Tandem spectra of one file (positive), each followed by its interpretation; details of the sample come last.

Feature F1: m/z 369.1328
mz 55.0181 intens 14 C3H3O+
mz 107.0127 intens 20
mz 121.0648 intens 5 C8H9O+
mz 135.0440 intens 95 C8H7O2+
mz 144.0565 intens 6
mz 147.0442 intens 2
mz 149.0230 intens 4 C8H5O3+
mz 159.0802 intens 13 C11H11O+
mz 161.0593 intens 7 C10H9O2+
mz 165.0179 intens 7 C8H5O4+
mz 168.0566 intens 2
mz 169.0643 intens 2
mz 171.0806 intens 3
mz 187.0752 intens 60 C12H11O2+ loss of C9H10O4
mz 211.0751 intens 6 C14H11O2+ loss of C7H10O4
mz 215.0698 intens 12 C13H11O3+ loss of C8H10O3
mz 242.0568 intens 10 C14H10O4+•
mz 243.0651 intens 33 C14H11O4+ loss of C7H10O2
mz 270.0517 intens 17 C15H10O5+•
mz 298.0472 intens 20 C16H10O6+•
mz 313.0703 intens 100 C17H13O6+ loss of C4H8
mz 313.1069 intens 3
ID: Tentatively Anhydroicaritin, COc1ccc(-c2oc3c4c(cc(O)c3c(=O)c2O)OC(C)(C)CC4)cc1 or a related isomer (C21H20O6, [M+H]+).
Structure candidates for C21H20O6 [M+H]+, most likely first: Icaritin, COc1ccc(-c2oc3c(CC=C(C)C)c(O)cc(O)c3c(=O)c2O)cc1 (0.21); Anhydroicaritin, COc1ccc(-c2oc3c4c(cc(O)c3c(=O)c2O)OC(C)(C)CC4)cc1 (0.17); none of these (0.62)

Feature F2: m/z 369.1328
mz 55.0181 intens 14 C3H3O+
mz 79.0179 intens 4 C5H3O+
mz 107.0127 intens 17
mz 135.0440 intens 100 C8H7O2+
mz 144.0569 intens 7
mz 149.0224 intens 3
mz 159.0802 intens 12 C11H11O+
mz 161.0592 intens 7 C10H9O2+
mz 165.0182 intens 7 C8H5O4+
mz 171.0801 intens 5 C12H11O+ loss of C9H10O5
mz 183.0285 intens 3
mz 185.0586 intens 5
mz 187.0752 intens 61 C12H11O2+ loss of C9H10O4
mz 197.0590 intens 3
mz 211.0748 intens 6 C14H11O2+ loss of C7H10O4
mz 215.0696 intens 14 C13H11O3+ loss of C8H10O3
mz 242.0576 intens 15 C14H10O4+•
mz 243.0649 intens 32 C14H11O4+ loss of C7H10O2
mz 267.0648 intens 5 C16H11O4+ loss of C5H10O2
mz 270.0518 intens 19 C15H10O5+•
mz 298.0478 intens 19 C16H10O6+•
mz 313.0700 intens 99 C17H13O6+ loss of C4H8
ID: Tentatively Anhydroicaritin, COc1ccc(-c2oc3c4c(cc(O)c3c(=O)c2O)OC(C)(C)CC4)cc1 or a related isomer (C21H20O6, [M+H]+). Class: Flavonoids.
Structure candidates for C21H20O6 [M+H]+, most likely first: Icaritin, COc1ccc(-c2oc3c(CC=C(C)C)c(O)cc(O)c3c(=O)c2O)cc1 (0.21); Anhydroicaritin, COc1ccc(-c2oc3c4c(cc(O)c3c(=O)c2O)OC(C)(C)CC4)cc1 (0.17); none of these (0.62)

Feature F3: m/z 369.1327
mz 313.0703 intens 100 C17H13O6+ loss of C4H8
mz 369.1328 intens 28 precursor
ID: Ion formula C21H21O6+; adduct and structure open. This scan alone may not settle the call.
Structure candidates for C21H20O6 [M+H]+, most likely first: 7-O-Methylluteone, COc1cc2occ(-c3ccc(O)cc3O)c(=O)c2c(O)c1CC=C(C)C (0.13); Glycycoumarin, COc1c(CC=C(C)C)c(O)cc2oc(=O)c(-c3ccc(O)cc3O)cc12 (0.09); none of these (0.78)

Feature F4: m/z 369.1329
mz 216.2646 intens 3
mz 313.0703 intens 100 C17H13O6+ loss of C4H8
mz 369.1330 intens 27 precursor
ID: Ion formula C21H21O6+; adduct and structure open. This scan alone may not settle the call.
Structure candidates for C21H20O6 [M+H]+, most likely first: 7-O-Methylluteone, COc1cc2occ(-c3ccc(O)cc3O)c(=O)c2c(O)c1CC=C(C)C (0.13); Glycycoumarin, COc1c(CC=C(C)C)c(O)cc2oc(=O)c(-c3ccc(O)cc3O)cc12 (0.09); none of these (0.78)

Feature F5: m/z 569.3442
mz 411.2505 intens 2
mz 509.3232 intens 100 C30H46NaO5+ loss of C2H4O2
mz 569.3431 intens 5 precursor
ID: Best ion formula, uncertain: C32H50NaO7+.

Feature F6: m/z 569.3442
mz 55.0546 intens 24 C4H7+
mz 67.0543 intens 59 C5H7+
mz 69.0335 intens 20 C4H5O+
mz 79.0542 intens 22 C6H7+
mz 81.0697 intens 53 C6H9+
mz 91.0540 intens 61 C7H7+
mz 93.0698 intens 60 C7H9+
mz 95.0852 intens 100 C7H11+
mz 105.0696 intens 69 C8H9+
mz 107.0852 intens 69 C8H11+
mz 109.1010 intens 26 C8H13+
mz 119.0852 intens 82 C9H11+
mz 121.1009 intens 26 C9H13+
mz 131.0852 intens 53 C10H11+
mz 133.1005 intens 22 C10H13+
mz 143.0858 intens 25 C11H11+
mz 145.1010 intens 20 C11H13+
mz 155.0861 intens 31 C12H11+
mz 157.1010 intens 28 C12H13+
mz 169.1014 intens 22 C13H13+
mz 171.1172 intens 22 C13H15+
mz 195.1147 intens 20
ID: Best ion formula, uncertain: C32H50NaO7+. This scan alone may not settle the call.

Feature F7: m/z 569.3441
mz 214.8664 intens 5
mz 509.3233 intens 100 C30H46NaO5+ loss of C2H4O2
mz 551.3360 intens 3
mz 569.3443 intens 47 precursor
ID: Best ion formula, uncertain: C32H50NaO7+.
Structure candidates for C32H50O7 [M+Na]+, most likely first: 12beta-acetoxycimigenol, CC(=O)OC1CC23CC24CCC(O)C(C)(C)C4CCC3C2(C)C(O)C34OC(CC(C)C3C12C)C(C(C)(C)O)O4 (0.14); none of these (0.86)

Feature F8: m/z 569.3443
mz 60.8945 intens 13
mz 96.0960 intens 12
mz 102.0176 intens 15
mz 105.0918 intens 13 C5H13O2+
mz 277.3045 intens 13
mz 311.9740 intens 14
mz 461.2686 intens 24
mz 521.2883 intens 100
ID: Ion C32H50NaO7+, likely [M+Na]+ of C32H50O7; structure open. This scan alone may not settle the call.
Structure candidates for C32H50O7 [M+Na]+, most likely first: 12beta-acetoxycimigenol, CC(=O)OC1CC23CC24CCC(O)C(C)(C)C4CCC3C2(C)C(O)C34OC(CC(C)C3C12C)C(C(C)(C)O)O4 (0.07); Picracin, CC(=O)OC(C)(C)C=CC(=O)C(C)(O)C1C(O)CC2(C)C3CC=C4C(CC(O)C(O)C4(C)C)C3(C)CCC12C (0.04); CC(=O)OC(C)(C)CCC(=O)C(C)(O)C1C(O)CC2(C)C3CC=C4C(CCC(O)C4(C)C)C3(C)C(=O)CC12C (in silico) (0.03); none of these (0.86)

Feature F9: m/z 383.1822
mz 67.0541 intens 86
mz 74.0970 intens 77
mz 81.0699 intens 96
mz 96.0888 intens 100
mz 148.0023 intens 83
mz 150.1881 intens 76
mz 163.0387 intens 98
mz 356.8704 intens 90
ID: Ion formula C21H28NaO5+; adduct and structure open. This scan alone may not settle the call. Much of the strong signal is not assigned to this ion.

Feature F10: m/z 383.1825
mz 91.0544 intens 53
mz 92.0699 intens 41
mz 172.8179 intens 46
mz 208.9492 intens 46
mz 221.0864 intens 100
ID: Ion formula C21H28NaO5+; adduct and structure open. This scan alone may not settle the call. Much of the strong signal is not assigned to this ion.

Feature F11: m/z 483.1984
mz 79.0543 intens 37 C6H7+
mz 91.0542 intens 19 C7H7+
mz 95.0492 intens 4 C6H7O+
mz 103.0542 intens 25 C8H7+
mz 105.0699 intens 100 C8H9+
mz 107.0492 intens 20 C7H7O+
mz 115.0544 intens 7 C9H7+
mz 118.0412 intens 28 C8H6O+•
mz 120.0573 intens 11 C8H8O+•
mz 121.0649 intens 9 C8H9O+
mz 122.0728 intens 11 C8H10O+•
mz 133.0647 intens 78 C9H9O+
mz 134.0730 intens 5
mz 135.0441 intens 10 C8H7O2+
mz 135.0800 intens 13 C9H11O+
mz 137.0596 intens 21 C8H9O2+
mz 148.0517 intens 10 C9H8O2+•
mz 150.0674 intens 39 C9H10O2+•
mz 165.0911 intens 43 C10H13O2+
mz 178.0622 intens 8
mz 193.0860 intens 22 C11H13O3+
mz 216.1395 intens 11
ID: [M+Na]+ of C25H32O8; best candidate, uncertain: C=CCc1cc(OC)c(OC(C)C(OC(C)=O)c2cc(OC)c(OC)c(OC)c2)c(OC)c1.
Structure candidates for C25H32O8 [M+Na]+, most likely first: C=CCc1cc(OC)c(OC(C)C(OC(C)=O)c2cc(OC)c(OC)c(OC)c2)c(OC)c1 (0.58); none of these (0.42)

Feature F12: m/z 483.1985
mz 105.0699 intens 6 C8H9+
mz 133.0646 intens 7 C9H9O+
mz 137.0598 intens 3
mz 165.0910 intens 8 C10H13O2+
mz 193.0858 intens 100 C11H13O3+
mz 208.1086 intens 4
ID: [M+Na]+ of C25H32O8; best candidate, uncertain: C=CCc1cc(OC)c(OC(C)C(OC(C)=O)c2cc(OC)c(OC)c(OC)c2)c(OC)c1.
Structure candidates for C25H32O8 [M+Na]+, most likely first: C=CCc1cc(OC)c(OC(C)C(OC(C)=O)c2cc(OC)c(OC)c(OC)c2)c(OC)c1 (0.67); none of these (0.33)

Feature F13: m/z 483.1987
mz 79.0542 intens 42 C6H7+
mz 91.0541 intens 22 C7H7+
mz 103.0542 intens 30 C8H7+
mz 105.0699 intens 100 C8H9+
mz 107.0494 intens 17 C7H7O+
mz 115.0542 intens 5 C9H7+
mz 118.0413 intens 28 C8H6O+•
mz 119.0494 intens 4 C8H7O+
mz 120.0568 intens 11 C8H8O+•
mz 121.0646 intens 11 C8H9O+
mz 122.0729 intens 6
mz 132.0565 intens 6
mz 133.0647 intens 85 C9H9O+
mz 134.0724 intens 4
mz 135.0444 intens 14 C8H7O2+
mz 135.0808 intens 16 C9H11O+
mz 137.0596 intens 21 C8H9O2+
mz 148.0520 intens 12 C9H8O2+•
mz 150.0676 intens 34 C9H10O2+•
mz 165.0911 intens 42 C10H13O2+
mz 193.0858 intens 23 C11H13O3+
mz 216.1543 intens 13
ID: [M+Na]+ of C25H32O8; best candidate, uncertain: C=CCc1cc(OC)c(OC(C)C(OC(C)=O)c2cc(OC)c(OC)c(OC)c2)c(OC)c1.
Structure candidates for C25H32O8 [M+Na]+, most likely first: C=CCc1cc(OC)c(OC(C)C(OC(C)=O)c2cc(OC)c(OC)c(OC)c2)c(OC)c1 (0.58); none of these (0.42)

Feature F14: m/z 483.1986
mz 79.0541 intens 2
mz 105.0698 intens 38 C8H9+
mz 133.0648 intens 24 C9H9O+
mz 135.0802 intens 4
mz 137.0596 intens 12 C8H9O2+
mz 150.0677 intens 10
mz 165.0907 intens 41 C10H13O2+
mz 193.0856 intens 100 C11H13O3+
mz 208.1092 intens 3
mz 216.1356 intens 4
mz 216.1591 intens 8
ID: [M+Na]+ of C25H32O8; best candidate, uncertain: C=CCc1cc(OC)c(OC(C)C(OC(C)=O)c2cc(OC)c(OC)c(OC)c2)c(OC)c1.
Structure candidates for C25H32O8 [M+Na]+, most likely first: C=CCc1cc(OC)c(OC(C)C(OC(C)=O)c2cc(OC)c(OC)c(OC)c2)c(OC)c1 (0.68); none of these (0.32)

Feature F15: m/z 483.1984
mz 79.0542 intens 37 C6H7+
mz 91.0541 intens 20 C7H7+
mz 103.0540 intens 11 C8H7+
mz 104.0622 intens 5
mz 105.0698 intens 100 C8H9+
mz 107.0489 intens 17 C7H7O+
mz 118.0411 intens 27 C8H6O+•
mz 121.0645 intens 7 C8H9O+
mz 122.0727 intens 8
mz 126.9270 intens 5
mz 132.0567 intens 5
mz 133.0648 intens 88 C9H9O+
mz 135.0443 intens 8 C8H7O2+
mz 135.0803 intens 10 C9H11O+
mz 137.0596 intens 19 C8H9O2+
mz 150.0674 intens 33 C9H10O2+•
mz 165.0903 intens 41 C10H13O2+
mz 193.0853 intens 18 C11H13O3+
mz 216.1443 intens 27
mz 358.0740 intens 5
mz 420.9754 intens 5
mz 459.9385 intens 5
ID: [M+Na]+ of C25H32O8; best candidate, uncertain: C=CCc1cc(OC)c(OC(C)C(OC(C)=O)c2cc(OC)c(OC)c(OC)c2)c(OC)c1.
Structure candidates for C25H32O8 [M+Na]+, most likely first: C=CCc1cc(OC)c(OC(C)C(OC(C)=O)c2cc(OC)c(OC)c(OC)c2)c(OC)c1 (0.58); none of these (0.42)
